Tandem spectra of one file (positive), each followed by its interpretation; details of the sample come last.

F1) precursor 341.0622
below 20%: 173.0204 174.9997 191.0310 [C8H8NaO4+] 217.0801 218.0134 249.1064 250.1080 259.0590 265.0851 278.0490 279.1169 293.1321 301.0681 306.9996 323.0516
above 20% of base peak: 217.0102 [C9H6NaO5+] 341.0620 [C16H14NaO7+ (precursor)]
What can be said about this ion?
Likely SEK-4b, Cc1cc(O)cc2c1C(=O)CC(O)(Cc1cc(O)cc(=O)o1)O2 (C16H14O7, [M+Na]+). (p = 0.78). Retention time: 3.3 min.
Structure candidates for C16H14O7 [M+Na]+, most likely first: SEK-4b, Cc1cc(O)cc2c1C(=O)CC(O)(Cc1cc(O)cc(=O)o1)O2 78%; other 22%

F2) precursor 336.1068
below 20%: 111.0075 121.0646 [C8H9O+] 122.0678 125.0596 127.0387 [C6H7O3+] 153.0179 [C7H5O4+] 163.0723 164.0770 191.0699 [C11H11O3+] 193.0492 [C10H9O4+] 195.0285 [C9H7O5+] 195.0982 217.0494 225.1091 227.1138 238.9712 241.0855 260.0629 271.0437 272.0804 289.0548 294.0605 299.0910 302.0732 319.0803 [C16H15O7+ loss of NH3]
above 20% of base peak: 151.0386 [C8H7O3+] 259.0595 [C14H11O5+ loss of C2H7NO2] 301.0699 [C16H13O6+ loss of H2O + NH3]
Annotation?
Tentatively SEK-4b, Cc1cc(O)cc2c1C(=O)CC(O)(Cc1cc(O)cc(=O)o1)O2 (C16H14O7, [M+NH4]+). Class: Benzopyrans. (p = 0.68). Retention time: 3.3 min.
Structure candidates for C16H14O7 [M+NH4]+, most likely first: SEK-4b, Cc1cc(O)cc2c1C(=O)CC(O)(Cc1cc(O)cc(=O)o1)O2 68%; CC1(O)CC(=O)c2c(Cc3cc(O)cc(=O)o3)cc(O)cc2O1 4%; other 28%

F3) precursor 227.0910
below 20%: 69.0698 93.0697 95.0854 107.0852 108.0441 109.1009 131.0852 139.0750 141.0544 149.0595 149.0957 150.0909 151.0749 153.0546 153.0907 163.1112 163.9399 165.0883 168.0734 177.0904 181.1214 181.9501 191.1061 196.0088 209.0803 [C11H13O4+ loss of H2O] 209.1073
above 20% of base peak: 167.0698 [C9H11O3+ loss of C2H4O2] 227.0907 [C11H15O5+ (precursor)]
Best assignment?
Tentative composition C11H15O5+. (p = 0.56). Retention time: 3.3 min.

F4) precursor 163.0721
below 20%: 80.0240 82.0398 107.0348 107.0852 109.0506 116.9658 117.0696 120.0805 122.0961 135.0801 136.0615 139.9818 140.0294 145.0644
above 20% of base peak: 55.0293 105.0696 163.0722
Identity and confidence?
By mass alone: 109.0506 C4H5N4+, 82.0398 C3H4N3+, 55.0293 C2H3N2+. No confident formula. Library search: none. Retention time: 3.3 min.

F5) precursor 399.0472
below 20%: 116.1068 151.0393 201.0073 225.0057 243.0170 250.9856 263.0578 268.9962 299.0992 [C14H16N2NaO4+ loss of CH2Cl2O] 333.0253 340.0291 357.0284 375.0375
above 20% of base peak: 339.0262 [C13H14Cl2N2NaO3+ loss of C2H4O2] 399.0474 [C15H18Cl2N2NaO5+ (precursor)]
Annotation?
Tentative composition C15H18Cl2N2NaO5+. This ion alone may not settle the call. (p = 0.70). Retention time: 3.3 min.

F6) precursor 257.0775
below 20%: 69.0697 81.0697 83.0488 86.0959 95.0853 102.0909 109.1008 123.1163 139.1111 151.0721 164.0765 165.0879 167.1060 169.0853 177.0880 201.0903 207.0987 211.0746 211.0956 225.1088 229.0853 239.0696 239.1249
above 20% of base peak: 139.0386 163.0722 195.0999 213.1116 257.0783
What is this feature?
Tentative composition C13H14NaO4+. This ion alone may not settle the call. Retention time: 3.4 min.

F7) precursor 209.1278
below 20%: 84.9595 85.0282 [C4H5O2+] 107.0852 [C8H11+] 120.0805 [C8H10N+ loss of C3H7NO2] 121.0648 123.0913 125.0595 [C7H9O2+ loss of C4H8N2] 131.0851 134.0959 137.1070 [C8H13N2+ loss of C3H4O2] 149.0231 149.0594 [C9H9O2+ loss of C2H8N2] 149.0957 [C10H13O+ loss of CH4N2O] 152.0421 154.0492 157.9926 164.1064 164.1261 167.9765 168.0629 182.0809 185.9872 191.0699
above 20% of base peak: 151.0386 163.1226 [C10H15N2+ loss of CH2O2] 167.0698 191.1178 [C11H15N2O+ loss of H2O] 209.1281 [C11H17N2O2+ (precursor)]
Identity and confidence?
The ion is C11H17N2O2+. This scan alone may not settle the call. (p = 0.97). Retention time: 3.3 min.

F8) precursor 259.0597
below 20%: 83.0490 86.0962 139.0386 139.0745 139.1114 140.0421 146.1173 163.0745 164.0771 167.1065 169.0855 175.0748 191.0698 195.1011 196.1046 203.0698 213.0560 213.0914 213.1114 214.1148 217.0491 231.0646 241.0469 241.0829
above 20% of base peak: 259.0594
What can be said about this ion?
The ion is C14H11O5+. This scan alone may not settle the call. Retention time: 3.4 min.

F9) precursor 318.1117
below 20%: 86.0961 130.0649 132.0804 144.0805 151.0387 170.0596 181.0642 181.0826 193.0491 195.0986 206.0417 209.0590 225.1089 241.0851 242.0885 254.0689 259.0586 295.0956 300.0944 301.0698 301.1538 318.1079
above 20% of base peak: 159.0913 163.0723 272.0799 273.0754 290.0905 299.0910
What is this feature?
By mass alone: 159.0913 C10H11N2+, 144.0805 C10H10N+, 132.0804 C9H10N+, 130.0649 C9H8N+, 86.0961 C5H12N+. No confident formula. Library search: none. Retention time: 3.3 min.

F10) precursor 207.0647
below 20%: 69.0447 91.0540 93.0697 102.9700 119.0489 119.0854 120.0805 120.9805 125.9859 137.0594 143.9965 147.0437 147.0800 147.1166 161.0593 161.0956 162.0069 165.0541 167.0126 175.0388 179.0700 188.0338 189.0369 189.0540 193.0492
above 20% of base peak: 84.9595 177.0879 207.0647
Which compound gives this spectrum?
Neutral losses: CO to 179.0700, CH4O to 175.0388. By mass alone: 119.0854 C9H11+, 93.0697 C7H9+, 91.0540 C7H7+, 69.0447 C3H5N2+. No confident formula. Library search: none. Retention time: 3.4 min.

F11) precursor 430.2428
below 20%: 81.0697 [C6H9+] 84.0806 [C5H10N+ tetrahydropyridinium (piperidine type)] 95.0854 99.0438 [C5H7O2+] 102.0911 [C5H12NO+] 115.0387 [C5H7O3+] 176.0912 [C7H14NO4+] 217.1259 242.1381 [C12H20NO4+] 430.2422 [C21H36NO8+ (precursor)]
above 20% of base peak: 123.1165 [C9H15+] 159.0648 [C7H11O4+] 216.1225 [C10H18NO4+]
Annotation?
Likely COC(=O)CCC(=O)OCCN1C(C)(C)CC(OC(=O)CCC(=O)OC)CC1(C)C (C21H35NO8, [M+H]+). Class: Carboxylic acids and derivatives. (p = 0.78). Retention time: 3.3 min.
Structure candidates for C21H35NO8 [M+H]+, most likely first: COC(=O)CCC(=O)OCCN1C(C)(C)CC(OC(=O)CCC(=O)OC)CC1(C)C 78%; other 22%

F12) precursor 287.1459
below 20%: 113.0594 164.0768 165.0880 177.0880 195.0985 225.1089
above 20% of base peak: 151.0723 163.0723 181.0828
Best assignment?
No confident formula. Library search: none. Retention time: 3.3 min.

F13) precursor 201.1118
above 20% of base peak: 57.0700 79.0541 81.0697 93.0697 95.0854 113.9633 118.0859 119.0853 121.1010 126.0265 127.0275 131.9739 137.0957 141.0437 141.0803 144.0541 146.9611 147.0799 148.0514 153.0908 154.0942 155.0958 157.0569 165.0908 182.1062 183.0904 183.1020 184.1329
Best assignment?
Ion C10H17O4+, likely [M+H]+ of C10H16O4; structure open. Retention time: 3.3 min.

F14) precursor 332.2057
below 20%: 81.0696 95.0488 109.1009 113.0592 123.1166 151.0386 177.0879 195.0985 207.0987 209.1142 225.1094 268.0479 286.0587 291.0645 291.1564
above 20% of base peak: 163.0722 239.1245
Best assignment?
Tentative composition C16H30NO6+. This scan alone may not settle the call. Some main peaks are unassigned, so the spectrum may be mixed. Retention time: 3.3 min.

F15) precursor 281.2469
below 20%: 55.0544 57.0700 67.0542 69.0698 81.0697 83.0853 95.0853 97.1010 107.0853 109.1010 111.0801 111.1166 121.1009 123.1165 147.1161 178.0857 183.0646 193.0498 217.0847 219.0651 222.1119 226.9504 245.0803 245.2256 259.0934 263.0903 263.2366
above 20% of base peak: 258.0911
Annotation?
The ion is C18H33O2+. Some main peaks are unassigned, so the spectrum may be mixed. Retention time: 3.4 min.

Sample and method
Organism: Alternaria
Mass spectrometer: Q Exactive
Preparation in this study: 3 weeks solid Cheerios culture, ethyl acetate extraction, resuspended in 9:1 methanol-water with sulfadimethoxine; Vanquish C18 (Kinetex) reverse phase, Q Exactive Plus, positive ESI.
Time: 3 weeks
Method: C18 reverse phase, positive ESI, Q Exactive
Extract: ethyl acetate
Material: fungal culture extract
Dataset: Chemical and Genetic Fungal Diversity
